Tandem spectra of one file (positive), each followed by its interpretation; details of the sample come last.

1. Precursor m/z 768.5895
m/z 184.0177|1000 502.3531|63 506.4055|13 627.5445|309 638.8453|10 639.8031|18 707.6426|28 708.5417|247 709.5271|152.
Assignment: Ion formula probably C44H83NO7P+. Much of the strong signal is not assigned to this ion. Eluted at 20.4 min.

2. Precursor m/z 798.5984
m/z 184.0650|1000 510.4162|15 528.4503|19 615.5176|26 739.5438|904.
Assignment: Ion formula probably C45H85NO8P+. A better scan would help confirm this. Confidence 0.73. Eluted at 20.6 min.

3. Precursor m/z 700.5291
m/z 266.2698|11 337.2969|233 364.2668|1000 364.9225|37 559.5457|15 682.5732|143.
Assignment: Ion formula C39H75NO7P+; adduct and structure open. A better scan would help confirm this. Eluted at 20.6 min.

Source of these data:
Sample origin: Homo sapiens
Acquired on: LTQ Velos ETD
Run details: material: blood plasma; clinical group: undiagnosed disease network participant (proband or relative); method: LC-MS/MS lipidomics, positive mode
Dataset: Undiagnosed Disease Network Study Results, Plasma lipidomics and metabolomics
